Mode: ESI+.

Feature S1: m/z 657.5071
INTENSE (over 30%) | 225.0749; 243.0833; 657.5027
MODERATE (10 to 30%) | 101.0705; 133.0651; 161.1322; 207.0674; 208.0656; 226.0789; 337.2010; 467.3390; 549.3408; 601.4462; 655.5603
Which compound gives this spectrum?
Mass differences fit C4H8 to 601.4462. Small ions: 161.1322 C12H17+, 101.0705 C4H9N2O+. Formula: undetermined. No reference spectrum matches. Retention time: 12.5 min.

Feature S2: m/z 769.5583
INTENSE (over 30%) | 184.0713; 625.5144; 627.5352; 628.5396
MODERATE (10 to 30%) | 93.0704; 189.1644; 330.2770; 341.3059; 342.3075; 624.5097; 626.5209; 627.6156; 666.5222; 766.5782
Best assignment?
Best ion formula, uncertain: C43H79NO8P+. The selected precursor is its M+1 isotope peak. Retention time: 12.3 min.

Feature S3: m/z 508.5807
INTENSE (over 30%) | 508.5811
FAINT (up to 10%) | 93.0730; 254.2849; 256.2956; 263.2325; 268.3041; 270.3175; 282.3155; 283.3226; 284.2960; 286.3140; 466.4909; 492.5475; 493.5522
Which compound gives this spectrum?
Best ion formula, uncertain: C35H74N+. Retention time: 11.1 min.

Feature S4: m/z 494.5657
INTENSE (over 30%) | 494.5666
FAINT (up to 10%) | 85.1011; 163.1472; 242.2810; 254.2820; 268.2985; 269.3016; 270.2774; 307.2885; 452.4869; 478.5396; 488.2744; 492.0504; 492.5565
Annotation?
Best ion formula, uncertain: C34H72N+. This scan alone may not settle the call. Retention time: 12.8 min.

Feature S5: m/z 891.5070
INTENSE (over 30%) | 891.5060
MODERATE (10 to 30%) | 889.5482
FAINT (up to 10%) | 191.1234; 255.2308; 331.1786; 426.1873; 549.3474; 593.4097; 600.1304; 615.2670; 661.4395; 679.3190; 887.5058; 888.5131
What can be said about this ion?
Best ion formula, uncertain: C44H76KN4O12+. This ion alone may not settle the call. Retention time: 10.6 min.

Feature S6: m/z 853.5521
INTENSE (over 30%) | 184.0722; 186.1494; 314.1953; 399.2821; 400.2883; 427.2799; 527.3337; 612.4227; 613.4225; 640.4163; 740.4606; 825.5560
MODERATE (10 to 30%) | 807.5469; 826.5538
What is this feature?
The ion at 427.2799 would be the monomer if this is a proton-bound dimer. Mass differences fit CO to 825.5560, CH2O2 to 807.5469. Formula: undetermined. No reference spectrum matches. Retention time: 10.6 min.

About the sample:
Organism listed for the study: Homo sapiens
Instrument: maXis
Run details: food sample: FF12; material: fermented food
Project: CF Sputum vs. Food
Keywords: sputum
